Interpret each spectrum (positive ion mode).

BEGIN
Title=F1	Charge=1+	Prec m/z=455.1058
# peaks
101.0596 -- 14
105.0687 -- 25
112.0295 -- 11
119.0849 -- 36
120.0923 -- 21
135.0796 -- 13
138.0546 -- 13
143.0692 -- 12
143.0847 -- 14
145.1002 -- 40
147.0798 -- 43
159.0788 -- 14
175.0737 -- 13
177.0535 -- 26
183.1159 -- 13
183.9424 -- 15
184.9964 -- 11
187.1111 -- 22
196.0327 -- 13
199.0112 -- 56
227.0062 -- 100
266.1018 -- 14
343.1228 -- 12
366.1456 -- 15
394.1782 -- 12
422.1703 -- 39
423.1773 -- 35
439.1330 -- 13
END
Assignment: Ion formula probably C21H28BrO6+. Retention 386 s.
Assigned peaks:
  227.0062 = C10H12BrO+
  199.0112 = C9H12Br+
  187.1111 = C13H15O+
  183.1159 = C14H15+
  177.0535 = C10H9O3+
  175.0737 = C11H11O2+
  159.0788 = C11H11O+
  147.0798 = C10H11O+
  145.1002 = C11H13+
  143.0847 = C11H11+
  143.0692 = C7H11O3+
  135.0796 = C9H11O+
  120.0923 = C9H12+•
  119.0849 = C9H11+
  105.0687 = C8H9+
  101.0596 = C5H9O2+

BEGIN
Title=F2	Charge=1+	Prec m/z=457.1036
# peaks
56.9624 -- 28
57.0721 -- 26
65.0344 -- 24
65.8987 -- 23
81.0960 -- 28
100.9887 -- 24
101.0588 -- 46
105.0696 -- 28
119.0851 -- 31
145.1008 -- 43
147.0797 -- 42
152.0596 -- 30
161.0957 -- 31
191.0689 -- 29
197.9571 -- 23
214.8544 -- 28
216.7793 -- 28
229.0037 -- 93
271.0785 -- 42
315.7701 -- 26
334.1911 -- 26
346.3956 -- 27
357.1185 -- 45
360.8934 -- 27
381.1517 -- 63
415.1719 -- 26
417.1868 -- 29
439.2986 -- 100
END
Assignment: Low-mass fragments fit 145.1008 C11H13+, 119.0851 C9H11+, 105.0696 C8H9+. Retention 386 s.

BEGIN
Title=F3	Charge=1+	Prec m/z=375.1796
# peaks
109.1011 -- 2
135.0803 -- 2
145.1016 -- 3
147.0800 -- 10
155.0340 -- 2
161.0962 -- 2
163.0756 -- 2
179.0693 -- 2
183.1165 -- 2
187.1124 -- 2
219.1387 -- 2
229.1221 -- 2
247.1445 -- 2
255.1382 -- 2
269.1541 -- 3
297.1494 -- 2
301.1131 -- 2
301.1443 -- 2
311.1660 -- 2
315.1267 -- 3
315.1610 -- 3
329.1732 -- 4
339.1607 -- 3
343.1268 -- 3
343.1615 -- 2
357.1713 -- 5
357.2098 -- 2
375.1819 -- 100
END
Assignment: Neutral losses: CH2O2 to 329.1732, C6H10O4 to 229.1221. Low-mass fragments fit 135.0803 C9H11O+, 109.1011 C8H13+. Retention 387 s.

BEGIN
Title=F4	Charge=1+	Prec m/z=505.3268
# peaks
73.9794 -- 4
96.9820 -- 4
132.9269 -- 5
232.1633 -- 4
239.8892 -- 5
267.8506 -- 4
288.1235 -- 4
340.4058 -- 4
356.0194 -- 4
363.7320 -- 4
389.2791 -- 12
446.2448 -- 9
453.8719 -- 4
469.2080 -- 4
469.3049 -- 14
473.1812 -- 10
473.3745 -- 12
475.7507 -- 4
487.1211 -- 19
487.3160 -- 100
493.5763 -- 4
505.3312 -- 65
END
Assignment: Ion C28H45N2O6+, likely [M+H]+ of C28H44N2O6; structure open. This scan alone may not settle the call. Retention 387 s.
Assigned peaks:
  487.3160 = C28H43N2O5+ (H2O lost)
  469.3049 = C28H41N2O4+ (2 H2O lost)
  389.2791 = C23H37N2O3+ (C5H8O3 lost)

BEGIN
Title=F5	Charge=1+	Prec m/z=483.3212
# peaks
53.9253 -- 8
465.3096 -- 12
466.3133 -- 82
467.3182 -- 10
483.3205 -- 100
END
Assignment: Ion formula probably C29H43N2O4+. Retention 391 s.

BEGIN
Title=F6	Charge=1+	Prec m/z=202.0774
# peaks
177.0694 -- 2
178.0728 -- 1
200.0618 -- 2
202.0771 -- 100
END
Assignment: Reads as calcium adduct ion (CaC10H14N2+). Retention 391 s.

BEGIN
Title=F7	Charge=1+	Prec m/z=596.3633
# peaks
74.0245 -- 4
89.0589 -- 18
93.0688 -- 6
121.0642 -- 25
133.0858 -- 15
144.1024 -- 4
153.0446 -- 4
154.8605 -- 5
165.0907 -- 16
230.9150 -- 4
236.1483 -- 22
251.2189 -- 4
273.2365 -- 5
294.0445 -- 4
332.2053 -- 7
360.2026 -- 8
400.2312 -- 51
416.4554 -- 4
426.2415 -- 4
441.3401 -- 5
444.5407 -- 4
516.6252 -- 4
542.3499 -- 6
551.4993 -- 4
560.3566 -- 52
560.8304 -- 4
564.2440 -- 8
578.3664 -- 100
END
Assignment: The ion is C28H54NO12+. This scan alone may not settle the call. Retention 393 s.

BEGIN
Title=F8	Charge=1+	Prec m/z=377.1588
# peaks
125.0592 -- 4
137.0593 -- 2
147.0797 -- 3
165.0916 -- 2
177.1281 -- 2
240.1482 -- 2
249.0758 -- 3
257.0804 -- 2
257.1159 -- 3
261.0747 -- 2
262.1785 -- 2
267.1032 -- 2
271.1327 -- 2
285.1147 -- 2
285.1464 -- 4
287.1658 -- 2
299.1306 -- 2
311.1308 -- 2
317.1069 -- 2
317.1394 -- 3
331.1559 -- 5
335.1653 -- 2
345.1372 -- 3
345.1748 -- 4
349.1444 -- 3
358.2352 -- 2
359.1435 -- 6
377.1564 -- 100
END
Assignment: The ion is C20H25O7+. Retention 395 s.

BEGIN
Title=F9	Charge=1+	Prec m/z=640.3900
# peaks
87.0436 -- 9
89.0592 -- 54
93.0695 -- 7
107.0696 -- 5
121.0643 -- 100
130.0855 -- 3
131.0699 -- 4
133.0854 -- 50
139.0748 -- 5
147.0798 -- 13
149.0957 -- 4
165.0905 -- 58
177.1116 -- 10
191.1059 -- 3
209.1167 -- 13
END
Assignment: [M+NH4]+ of C30H54O13, probably OCCOCCOCCOCCOCCOCCOCCOCCOCCOCCOCCOCCOc1ccccc1. Class: Phenol ethers. Retention 396 s.
Candidates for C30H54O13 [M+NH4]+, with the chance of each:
  OCCOCCOCCOCCOCCOCCOCCOCCOCCOCCOCCOCCOc1ccccc1 75%
  something else 25%
Assigned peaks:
  209.1167 = C12H17O3+ from *CCOCCOCCOc1ccccc1
  177.1116 = C8H17O4+ from *CCOCCOCCOCCO
  165.0905 = C10H13O2+ from *CCOCCOc1ccccc1
  147.0798 = C10H11O+
  139.0748 = C8H11O2+ from *OCCOc1ccccc1
  133.0854 = C6H13O3+ from *CCOCCOCCO
  121.0643 = C8H9O+ from *CCOc1ccccc1
  107.0696 = C4H11O3+ from *OCCOCCO
  93.0695 = C7H9+
  89.0592 = C4H9O2+ from *CCOCCO
  87.0436 = C4H7O2+

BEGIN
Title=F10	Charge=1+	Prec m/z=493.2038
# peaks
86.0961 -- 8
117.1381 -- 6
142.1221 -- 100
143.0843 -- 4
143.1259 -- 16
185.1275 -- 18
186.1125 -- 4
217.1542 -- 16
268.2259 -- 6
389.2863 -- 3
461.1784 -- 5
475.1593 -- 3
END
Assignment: Low-mass fragments fit 142.1221 C8H16NO+, 117.1381 C6H17N2+, 86.0961 C5H12N+. Retention 404 s.

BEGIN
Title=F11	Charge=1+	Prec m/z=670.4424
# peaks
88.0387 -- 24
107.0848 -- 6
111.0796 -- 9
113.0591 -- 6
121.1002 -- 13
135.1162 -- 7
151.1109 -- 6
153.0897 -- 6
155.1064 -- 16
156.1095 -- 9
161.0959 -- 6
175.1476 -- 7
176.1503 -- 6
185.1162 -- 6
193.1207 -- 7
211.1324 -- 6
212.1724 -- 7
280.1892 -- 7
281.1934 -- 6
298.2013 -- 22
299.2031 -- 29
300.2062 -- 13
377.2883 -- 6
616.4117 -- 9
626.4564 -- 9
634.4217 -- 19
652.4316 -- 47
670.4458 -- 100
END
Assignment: Ion formula probably C36H62NO10+. What was isolated is the M+2 isotope of that ion. Retention 407 s.

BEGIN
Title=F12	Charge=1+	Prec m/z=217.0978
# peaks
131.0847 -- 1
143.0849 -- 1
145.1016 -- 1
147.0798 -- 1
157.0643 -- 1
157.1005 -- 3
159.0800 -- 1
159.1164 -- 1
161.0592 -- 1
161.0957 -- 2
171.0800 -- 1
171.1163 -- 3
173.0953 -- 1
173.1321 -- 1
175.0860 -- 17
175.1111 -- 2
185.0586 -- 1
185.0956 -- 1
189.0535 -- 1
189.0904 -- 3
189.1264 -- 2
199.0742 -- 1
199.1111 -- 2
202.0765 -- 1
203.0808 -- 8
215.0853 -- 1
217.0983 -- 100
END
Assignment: Neutral losses: C2H2O to 175.0860. Low-mass fragments fit 143.0849 C11H11+. Retention 407 s.

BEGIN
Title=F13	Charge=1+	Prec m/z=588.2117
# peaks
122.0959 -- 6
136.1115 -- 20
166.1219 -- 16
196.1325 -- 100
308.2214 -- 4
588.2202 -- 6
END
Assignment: Low-mass fragments fit 166.1219 C10H16NO+, 136.1115 C9H14N+, 122.0959 C8H12N+. Retention 408 s.

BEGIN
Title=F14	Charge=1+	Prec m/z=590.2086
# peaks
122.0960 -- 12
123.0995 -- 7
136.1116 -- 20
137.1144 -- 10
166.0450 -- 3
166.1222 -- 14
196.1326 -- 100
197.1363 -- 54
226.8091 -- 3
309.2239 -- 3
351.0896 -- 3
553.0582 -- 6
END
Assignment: Low-mass fragments fit 166.1222 C10H16NO+, 136.1116 C9H14N+, 122.0960 C8H12N+. Retention 409 s.

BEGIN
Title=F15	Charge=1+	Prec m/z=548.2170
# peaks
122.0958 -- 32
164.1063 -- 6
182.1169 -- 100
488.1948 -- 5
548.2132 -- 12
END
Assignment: Candidate ion formulas, none certain: C33H30N3O5+ (score 0.34, explains 94%). Low-mass fragments fit 164.1063 C10H14NO+, 122.0958 C8H12N+. Retention 412 s.

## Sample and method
Source given for the study: environmental samples
MS platform: LTQ Orbitrap Elite
Setting: coastal pier, diel sampling
Method: positive mode DDA LC-MS/MS, LTQ Orbitrap Elite
Material: seawater dissolved organic matter
Extract: PPL solid-phase extraction
Title: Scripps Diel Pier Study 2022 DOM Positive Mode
Keywords: DOM, Non-targeted LC-MS/MS, marine, diel
Repository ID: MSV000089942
